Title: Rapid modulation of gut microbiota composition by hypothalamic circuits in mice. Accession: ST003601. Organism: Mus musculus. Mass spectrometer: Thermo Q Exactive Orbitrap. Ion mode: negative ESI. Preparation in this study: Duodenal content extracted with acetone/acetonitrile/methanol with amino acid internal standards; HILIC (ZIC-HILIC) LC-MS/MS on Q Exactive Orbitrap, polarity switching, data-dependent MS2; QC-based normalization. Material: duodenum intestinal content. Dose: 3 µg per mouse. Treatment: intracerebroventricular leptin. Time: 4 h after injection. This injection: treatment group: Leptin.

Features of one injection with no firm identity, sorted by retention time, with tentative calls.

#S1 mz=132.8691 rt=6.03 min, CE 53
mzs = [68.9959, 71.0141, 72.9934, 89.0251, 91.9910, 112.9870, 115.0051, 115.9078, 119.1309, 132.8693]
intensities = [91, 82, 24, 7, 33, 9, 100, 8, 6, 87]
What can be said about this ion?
Not annotated. The spectrum may be mixed.

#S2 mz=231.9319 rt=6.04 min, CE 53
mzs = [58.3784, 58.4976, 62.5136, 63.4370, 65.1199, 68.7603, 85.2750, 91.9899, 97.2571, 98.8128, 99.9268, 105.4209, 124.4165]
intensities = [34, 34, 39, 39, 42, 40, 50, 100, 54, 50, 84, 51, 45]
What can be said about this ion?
Likely inorganic or metal-containing ion. A better scan would help confirm this.

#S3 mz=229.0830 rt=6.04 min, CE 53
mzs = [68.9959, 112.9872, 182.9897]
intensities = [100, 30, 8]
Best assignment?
Best ion formula, uncertain: C9H13N2O5-. Another ion of the same compound would help confirm this. Much of the strong signal is not assigned to this ion. The spectrum may be mixed.

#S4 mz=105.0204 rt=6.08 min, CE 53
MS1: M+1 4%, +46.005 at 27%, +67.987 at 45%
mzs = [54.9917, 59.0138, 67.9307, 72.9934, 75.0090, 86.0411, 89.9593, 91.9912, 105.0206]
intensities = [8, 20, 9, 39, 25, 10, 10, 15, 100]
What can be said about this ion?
Losses from the precursor: CH2O to 75.0090, CH4O to 72.9934. By mass alone: 75.0090 C2H3O3-, 72.9934 C2HO3-, 59.0138 C2H3O2-.

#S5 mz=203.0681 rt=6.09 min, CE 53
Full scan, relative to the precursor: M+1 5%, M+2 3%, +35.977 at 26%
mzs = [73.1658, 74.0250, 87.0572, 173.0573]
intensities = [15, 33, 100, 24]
annotation = ["", "C2H4NO2-", "C3H7N2O-", "C6H9N2O4-"]
Identity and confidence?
Best ion formula, uncertain: C7H11N2O5-. Likely class: Carboxylic acids and derivatives.
Chance of each structure for C7H12N2O5 [M-H]-: 2-[[(2S)-2-acetamido-3-hydroxypropanoyl]amino]acetic acid, CC(=O)NC(CO)C(=O)NCC(=O)O, p=25%; not listed, p=75%

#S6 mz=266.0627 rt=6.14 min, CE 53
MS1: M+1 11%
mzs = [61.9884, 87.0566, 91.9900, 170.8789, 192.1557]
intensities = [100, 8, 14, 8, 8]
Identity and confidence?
Ranked ion formulas (unconfirmed): C7H12N3O8- (score 0.42, explains 58%).

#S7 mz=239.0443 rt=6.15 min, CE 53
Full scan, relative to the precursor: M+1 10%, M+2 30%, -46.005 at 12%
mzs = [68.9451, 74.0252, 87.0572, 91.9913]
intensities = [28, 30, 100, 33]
annotation = ["", "C2H4NO2-", "C3H7N2O-", "C2H3ClNO-"]
What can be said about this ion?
Best ion formula, uncertain: C7H12ClN2O5-. Likely class: Carboxylic acids and derivatives. Another ion of the same compound would help confirm this.

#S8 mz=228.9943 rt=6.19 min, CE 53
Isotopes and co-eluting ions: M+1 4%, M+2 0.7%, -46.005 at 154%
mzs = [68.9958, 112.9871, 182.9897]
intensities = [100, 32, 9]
annotation = ["CF3-", "", "C3HF6O2-"]
Annotation?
The ion is C4H3F6O4-. Likely class: Organooxygen compounds.
